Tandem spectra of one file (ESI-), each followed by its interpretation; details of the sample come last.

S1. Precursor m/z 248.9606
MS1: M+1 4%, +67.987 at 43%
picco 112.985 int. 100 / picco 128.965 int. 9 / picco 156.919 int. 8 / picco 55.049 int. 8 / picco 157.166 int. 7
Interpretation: Reads as inorganic or metal-containing ion. RT = 7.6 min Energy setting: 35.

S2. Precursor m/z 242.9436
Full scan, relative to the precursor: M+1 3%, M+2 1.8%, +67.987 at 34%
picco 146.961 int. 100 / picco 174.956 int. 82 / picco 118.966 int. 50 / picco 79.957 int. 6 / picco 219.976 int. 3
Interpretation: Reads as inorganic or metal-containing ion. RT = 7.6 min Energy setting: 35.

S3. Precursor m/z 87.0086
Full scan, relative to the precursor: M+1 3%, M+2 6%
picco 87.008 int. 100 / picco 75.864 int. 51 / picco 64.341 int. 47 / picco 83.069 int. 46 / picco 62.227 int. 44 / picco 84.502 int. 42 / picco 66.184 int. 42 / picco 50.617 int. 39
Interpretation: Best ion formula, uncertain: C3H3O3-. This scan alone may not settle the call. Some main peaks are unassigned, so the spectrum may be mixed. RT = 7.6 min Energy setting: 35.

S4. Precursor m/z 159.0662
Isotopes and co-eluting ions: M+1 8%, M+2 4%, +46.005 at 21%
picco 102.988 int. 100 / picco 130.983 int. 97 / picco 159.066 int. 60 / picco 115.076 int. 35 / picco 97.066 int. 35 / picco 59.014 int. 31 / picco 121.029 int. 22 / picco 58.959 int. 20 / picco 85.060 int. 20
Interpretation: Composition C7H11O4-; not identified further. Some main peaks are unassigned, so the spectrum may be mixed. RT = 7.6 min Energy setting: 35.

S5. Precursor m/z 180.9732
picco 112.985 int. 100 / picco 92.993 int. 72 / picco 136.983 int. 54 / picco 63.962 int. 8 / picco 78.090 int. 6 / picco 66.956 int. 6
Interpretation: [M-H+HCOONa]- of C2HF3O2; best candidate, uncertain: Trifluoroacetic acid, O=C(O)C(F)(F)F. This ion alone may not settle the call. The spectrum may be mixed. RT = 7.6 min Energy setting: 35.
Peak assignments: 112.985 C2F3O2-; 136.983 C2HF3NaO2-

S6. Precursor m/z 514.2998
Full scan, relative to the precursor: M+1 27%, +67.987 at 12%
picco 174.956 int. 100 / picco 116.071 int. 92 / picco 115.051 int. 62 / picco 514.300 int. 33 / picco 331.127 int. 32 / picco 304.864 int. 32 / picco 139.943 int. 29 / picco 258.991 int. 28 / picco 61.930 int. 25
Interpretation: Formula: undetermined. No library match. RT = 7.6 min Energy setting: 35.

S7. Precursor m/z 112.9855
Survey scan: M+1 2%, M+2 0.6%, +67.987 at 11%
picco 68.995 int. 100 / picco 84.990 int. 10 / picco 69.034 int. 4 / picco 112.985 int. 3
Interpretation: Likely Trifluoroacetic acid, O=C(O)C(F)(F)F (C2HF3O2, [M-H]-). Likely class: Carboxylic acids and derivatives. RT = 7.7 min Energy setting: 35.
Possible structures for C2HF3O2 [M-H]- (probability): Trifluoroacetic acid, O=C(O)C(F)(F)F: 0.81; not listed: 0.19
Peak assignments: 68.995 CF3-; 84.990 CF3O-; 112.985 precursor

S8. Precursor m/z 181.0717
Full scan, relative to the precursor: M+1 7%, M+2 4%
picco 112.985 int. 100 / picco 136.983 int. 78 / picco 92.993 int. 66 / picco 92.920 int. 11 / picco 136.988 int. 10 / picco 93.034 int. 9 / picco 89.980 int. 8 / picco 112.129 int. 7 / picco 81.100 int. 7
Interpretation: Best ion formula, uncertain: C6H13O6-. Some main peaks are unassigned, so the spectrum may be mixed. RT = 7.7 min Energy setting: 35.

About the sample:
Source: Homo sapiens
Instrument: Thermo Fusion Tribrid Orbitrap
Material: colon biopsy
Clinical group: ulcerative colitis
Treatment: after FMT-AID
Sample: factor: Post-FMT; sample source: Biopsy; chromatography: Reversed phase; ACQUITY UPLC CSH C18 (100 x 1 mm, 1.7 um)
Dataset: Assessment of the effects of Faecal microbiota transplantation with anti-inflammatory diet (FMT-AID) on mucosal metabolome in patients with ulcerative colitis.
